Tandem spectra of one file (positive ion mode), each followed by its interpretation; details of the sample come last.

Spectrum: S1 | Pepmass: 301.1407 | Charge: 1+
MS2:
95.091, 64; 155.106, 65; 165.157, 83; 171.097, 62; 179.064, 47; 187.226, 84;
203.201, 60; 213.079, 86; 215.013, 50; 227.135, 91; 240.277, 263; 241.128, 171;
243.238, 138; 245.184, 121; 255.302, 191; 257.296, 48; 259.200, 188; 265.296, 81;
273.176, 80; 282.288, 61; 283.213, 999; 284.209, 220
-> The ion is C16H22NaO4+. This scan alone may not settle the call. Some main peaks are unassigned, so the spectrum may be mixed. Retention 420 s.

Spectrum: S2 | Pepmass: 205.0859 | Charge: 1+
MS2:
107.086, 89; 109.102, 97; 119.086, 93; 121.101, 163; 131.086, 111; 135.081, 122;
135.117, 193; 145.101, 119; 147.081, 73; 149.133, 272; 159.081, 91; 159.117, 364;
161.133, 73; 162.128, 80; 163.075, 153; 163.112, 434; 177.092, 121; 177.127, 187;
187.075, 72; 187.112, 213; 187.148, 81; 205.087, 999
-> Best ion formula, uncertain: C12H13O3+. This scan alone may not settle the call. Retention 419 s.

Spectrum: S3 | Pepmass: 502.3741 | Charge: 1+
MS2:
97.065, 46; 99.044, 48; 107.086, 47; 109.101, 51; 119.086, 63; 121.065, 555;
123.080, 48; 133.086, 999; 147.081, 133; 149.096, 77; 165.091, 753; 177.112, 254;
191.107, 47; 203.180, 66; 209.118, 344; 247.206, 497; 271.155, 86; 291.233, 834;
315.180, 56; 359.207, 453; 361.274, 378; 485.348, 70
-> [M+NH4]+ of C27H48O7; a weak lead is CCCCCCCCCc1ccc(OCCOCCOCCOCCOCCOCCO)cc1 or something close to it. Likely class: Benzene and substituted derivatives. (p = 0.51). Retention 413 s.
Ranked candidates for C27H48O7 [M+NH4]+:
  CCCCCCCCCc1ccc(OCCOCCOCCOCCOCCOCCO)cc1 0.37
  CCCCCCC(C)(C)c1ccc(OCCOCCOCCOCCOCCOCCO)cc1 0.29
  CCC(C)CCC(CC)c1ccc(OCCOCCOCCOCCOCCOCCO)cc1 0.04
  other 0.30
Annotated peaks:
  97.065 C6H9O+
  99.044 C5H7O2+
  107.086 C8H11+
  109.101 C8H13+
  119.086 C9H11+
  121.065 C8H9O+
  123.080 C8H11O+
  147.081 C10H11O+
  149.096 C10H13O+
  165.091 C10H13O2+
  191.107 C12H15O2+
  203.180 C15H23+
  209.118 C12H17O3+
  247.206 C17H27O+
  271.155 C14H23O5+
  315.180 C16H27O6+
  359.207 C18H31O7+
  485.348 C27H49O7+

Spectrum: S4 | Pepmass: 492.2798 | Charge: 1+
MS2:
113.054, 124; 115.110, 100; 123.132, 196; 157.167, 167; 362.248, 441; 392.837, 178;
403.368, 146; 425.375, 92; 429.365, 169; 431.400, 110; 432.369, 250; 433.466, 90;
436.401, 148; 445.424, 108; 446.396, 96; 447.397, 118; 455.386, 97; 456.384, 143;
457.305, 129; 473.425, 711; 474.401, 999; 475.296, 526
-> The ion is C23H42NO10+. This scan alone may not settle the call. Some main peaks are unassigned, so the spectrum may be mixed. Retention 412 s.

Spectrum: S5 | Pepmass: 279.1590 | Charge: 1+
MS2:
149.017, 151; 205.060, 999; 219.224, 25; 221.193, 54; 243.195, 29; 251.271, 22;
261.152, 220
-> The ion is C16H23O4+. This scan alone may not settle the call. Some main peaks are unassigned, so the spectrum may be mixed. Retention 416 s.

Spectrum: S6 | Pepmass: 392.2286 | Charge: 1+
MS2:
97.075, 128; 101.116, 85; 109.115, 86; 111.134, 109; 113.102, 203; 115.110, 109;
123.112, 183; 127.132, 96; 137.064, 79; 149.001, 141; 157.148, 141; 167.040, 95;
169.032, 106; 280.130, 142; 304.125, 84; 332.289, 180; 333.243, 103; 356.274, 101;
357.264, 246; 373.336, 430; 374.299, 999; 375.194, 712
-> Best ion formula, uncertain: C18H34NO8+. This scan alone may not settle the call. Some main peaks are unassigned, so the spectrum may be mixed. Retention 425 s.

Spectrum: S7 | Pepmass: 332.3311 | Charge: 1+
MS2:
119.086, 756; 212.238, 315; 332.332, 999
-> Likely dodecyl-[(4-ethylphenyl)methyl]-dimethylazanium, CCCCCCCCCCCC[N+](C)(C)Cc1ccc(CC)cc1 or a close isomer (C23H42N, [M]+). Likely class: Benzene and substituted derivatives. (p = 0.72). Retention 415 s.
Ranked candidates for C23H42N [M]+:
  dodecyl-[(4-ethylphenyl)methyl]-dimethylazanium, CCCCCCCCCCCC[N+](C)(C)Cc1ccc(CC)cc1 0.72
  other 0.28
Annotated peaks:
  119.086 C9H11+
  212.238 C14H30N+
  332.332 precursor

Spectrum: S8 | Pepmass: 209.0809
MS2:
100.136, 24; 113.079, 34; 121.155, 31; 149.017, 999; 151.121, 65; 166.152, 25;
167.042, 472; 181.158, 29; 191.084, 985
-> Best ion formula, uncertain: C11H13O4+. This scan alone may not settle the call. Some main peaks are unassigned, so the spectrum may be mixed. Retention 424 s.

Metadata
Sample origin: Homo sapiens
Instrument: LTQ Orbitrap Velos
Study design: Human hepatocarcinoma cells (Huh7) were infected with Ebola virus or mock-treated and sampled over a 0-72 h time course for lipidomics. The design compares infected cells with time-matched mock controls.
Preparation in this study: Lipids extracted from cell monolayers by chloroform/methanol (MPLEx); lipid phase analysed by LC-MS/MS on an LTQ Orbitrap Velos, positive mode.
Sample: extract: chloroform/methanol lipid phase (MPLEx); material: hepatocarcinoma cell line cells; treatment: Ebola virus infection; time: 0 h; method: lipidomics LC-MS/MS positive mode, LTQ Orbitrap Velos
Data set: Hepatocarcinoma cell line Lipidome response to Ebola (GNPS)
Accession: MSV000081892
